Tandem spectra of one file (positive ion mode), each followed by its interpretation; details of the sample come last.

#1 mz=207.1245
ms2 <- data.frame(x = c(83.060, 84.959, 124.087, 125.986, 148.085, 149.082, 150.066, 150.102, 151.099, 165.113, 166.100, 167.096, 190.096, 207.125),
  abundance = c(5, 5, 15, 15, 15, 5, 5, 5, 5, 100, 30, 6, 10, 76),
  assignment = c("C4H7N2+", NA, "C6H10N3+", NA, NA, "C7H9N4+", "C7H8N3O+", "C8H12N3+", NA, "C8H13N4+", NA, NA, NA, "C10H15N4O+ (precursor)"))
Interpretation: C10H15N4O+; most likely C10H14N4O as [M+H]+. No structure assigned. Estimated probability 0.82. Elutes at 235 s.

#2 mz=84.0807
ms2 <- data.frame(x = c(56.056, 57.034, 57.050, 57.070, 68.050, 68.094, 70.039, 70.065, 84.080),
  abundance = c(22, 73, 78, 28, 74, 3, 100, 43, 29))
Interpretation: Ion formula C5H10N+; adduct and structure open. A better scan would help confirm this. Elutes at 236 s.

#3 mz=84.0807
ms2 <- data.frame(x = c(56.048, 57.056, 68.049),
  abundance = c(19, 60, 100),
  assignment = c(NA, NA, "C4H6N+"))
Interpretation: Ion formula C5H10N+; adduct and structure open. A better scan would help confirm this. Estimated probability 0.91. Elutes at 239 s.

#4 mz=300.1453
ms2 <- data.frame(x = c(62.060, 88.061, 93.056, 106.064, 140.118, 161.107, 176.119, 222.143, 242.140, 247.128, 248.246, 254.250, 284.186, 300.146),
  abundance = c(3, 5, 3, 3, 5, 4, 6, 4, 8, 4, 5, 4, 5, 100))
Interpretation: Fragments with one fitting formula: 161.107 C10H13N2+, 140.118 C7H14N3+, 62.060 C2H8NO+. Elutes at 241 s.

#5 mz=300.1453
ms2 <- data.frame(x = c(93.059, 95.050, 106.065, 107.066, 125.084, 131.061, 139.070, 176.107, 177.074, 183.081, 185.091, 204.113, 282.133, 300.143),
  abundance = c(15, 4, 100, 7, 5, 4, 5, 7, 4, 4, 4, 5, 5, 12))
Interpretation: Ranked ion formulas (unconfirmed): C14H22NO6+ (31% of fragment height). Top candidate: [M+H]+ of C14H21NO6. If C14H22NO6+: peaks explained: 282.133 C14H20NO5+, 176.107 C11H14NO+, 106.065 C7H8N+, 95.050 C6H7O+. Elutes at 242 s.

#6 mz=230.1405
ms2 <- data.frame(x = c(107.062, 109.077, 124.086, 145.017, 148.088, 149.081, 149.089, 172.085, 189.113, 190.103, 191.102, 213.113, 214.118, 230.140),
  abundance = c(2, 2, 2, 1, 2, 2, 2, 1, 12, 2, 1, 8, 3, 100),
  assignment = c(NA, NA, NA, NA, NA, NA, NA, NA, "C10H13N4+", NA, NA, "C12H13N4+", NA, "C12H16N5+ (precursor)"))
Interpretation: Ion formula C12H16N5+; adduct and structure open. A better scan would help confirm this. Estimated probability 0.97. Elutes at 243 s.

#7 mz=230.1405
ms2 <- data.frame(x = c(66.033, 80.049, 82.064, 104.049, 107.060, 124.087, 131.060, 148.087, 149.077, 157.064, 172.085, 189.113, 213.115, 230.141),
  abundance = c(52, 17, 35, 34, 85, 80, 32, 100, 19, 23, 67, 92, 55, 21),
  assignment = c("C4H4N+", "C5H6N+", "C5H8N+", "C7H6N+", "C6H7N2+", "C6H10N3+", "C8H7N2+", "C8H10N3+", NA, "C9H7N3+•", NA, "C10H13N4+", NA, "C12H16N5+ (precursor)"))
Interpretation: Best ion formula, uncertain: C12H16N5+. Estimated probability 0.80. Elutes at 243 s.

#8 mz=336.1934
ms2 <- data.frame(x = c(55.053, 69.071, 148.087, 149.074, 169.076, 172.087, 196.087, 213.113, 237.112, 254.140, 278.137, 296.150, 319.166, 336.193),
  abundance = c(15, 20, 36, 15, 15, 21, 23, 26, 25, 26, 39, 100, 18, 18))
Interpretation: Losses from the precursor: NH3 to 319.166. Fragments with one fitting formula: 172.087 C10H10N3+, 148.087 C8H10N3+. Elutes at 247 s.

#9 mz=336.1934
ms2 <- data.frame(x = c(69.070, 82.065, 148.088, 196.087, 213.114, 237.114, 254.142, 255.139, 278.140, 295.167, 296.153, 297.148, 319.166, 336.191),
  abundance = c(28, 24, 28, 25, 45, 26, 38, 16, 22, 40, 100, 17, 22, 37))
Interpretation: Losses from the precursor: NH3 to 319.166. Fragments with one fitting formula: 82.065 C5H8N+. Elutes at 249 s.

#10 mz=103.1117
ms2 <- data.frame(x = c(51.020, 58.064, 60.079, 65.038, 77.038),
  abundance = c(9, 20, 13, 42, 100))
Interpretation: Best ion formula, uncertain: C6H15O+. Some main peaks are unassigned, so the spectrum may be mixed. Elutes at 249 s.

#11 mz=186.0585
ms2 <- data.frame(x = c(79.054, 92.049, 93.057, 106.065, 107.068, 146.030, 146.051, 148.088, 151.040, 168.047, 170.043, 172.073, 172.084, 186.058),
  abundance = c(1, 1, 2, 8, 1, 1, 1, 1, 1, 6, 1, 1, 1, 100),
  assignment = c("C6H7+", "C6H6N+", "C6H7N+•", "C7H8N+", NA, NA, NA, NA, NA, "C8H10NOS+", NA, NA, NA, "C8H12NO2S+ (precursor)"))
Interpretation: C8H12NO2S+; most likely C8H11NO2S as [M+H]+. No structure assigned. Class: Pyridines and derivatives. A better scan would help confirm this. Estimated probability 0.93. Elutes at 254 s.

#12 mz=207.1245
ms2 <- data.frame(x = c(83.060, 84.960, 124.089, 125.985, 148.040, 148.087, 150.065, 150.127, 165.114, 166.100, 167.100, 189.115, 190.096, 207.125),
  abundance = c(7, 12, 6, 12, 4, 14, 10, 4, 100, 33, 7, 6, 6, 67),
  assignment = c("C4H7N2+", NA, NA, NA, NA, "C8H10N3+", "C7H8N3O+", NA, "C8H13N4+", NA, NA, NA, NA, "C10H15N4O+ (precursor)"))
Interpretation: Ion formula C10H15N4O+; adduct and structure open. A better scan would help confirm this. Estimated probability 0.95. Elutes at 270 s.

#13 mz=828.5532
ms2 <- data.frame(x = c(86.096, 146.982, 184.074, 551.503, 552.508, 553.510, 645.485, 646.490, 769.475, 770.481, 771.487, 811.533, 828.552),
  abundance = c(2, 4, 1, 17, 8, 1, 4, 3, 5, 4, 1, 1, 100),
  assignment = c("C5H12N+", "C2H5NaO4P+", NA, "C35H67O4+", NA, NA, NA, NA, "C43H71NaO8P+", NA, NA, NA, "C46H80NNaO8P+ (precursor)"))
Interpretation: Best ion formula, uncertain: C46H80NNaO8P+. Estimated probability 0.60. Elutes at 288 s.

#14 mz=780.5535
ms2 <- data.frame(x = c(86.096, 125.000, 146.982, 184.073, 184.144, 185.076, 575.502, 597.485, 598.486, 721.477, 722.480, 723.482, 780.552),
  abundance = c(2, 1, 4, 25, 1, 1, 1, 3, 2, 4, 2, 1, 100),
  assignment = c("C5H12N+", NA, "C2H5NaO4P+", NA, NA, NA, NA, NA, NA, "C39H71NaO8P+", NA, NA, "C42H80NNaO8P+ (precursor)"))
Interpretation: Best ion formula, uncertain: C42H80NNaO8P+. Class: Glycerophospholipids. Estimated probability 0.62. Elutes at 303 s.

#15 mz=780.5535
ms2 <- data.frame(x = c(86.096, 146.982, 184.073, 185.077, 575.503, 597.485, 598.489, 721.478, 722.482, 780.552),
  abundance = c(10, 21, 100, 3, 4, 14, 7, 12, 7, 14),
  assignment = c("C5H12N+", "C2H5NaO4P+", NA, NA, NA, NA, NA, "C39H71NaO8P+", NA, "C42H80NNaO8P+ (precursor)"))
Interpretation: Best ion formula, uncertain: C42H80NNaO8P+. Class: Glycerophospholipids. Estimated probability 0.62. Elutes at 303 s.

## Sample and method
Run type: pooled QC
Method: lipidomics CSH positive MS/MS
Study: Metabolomics Workbench ST000354 - GNPS - Metabolite comparison of mouse gastric tissue and glands
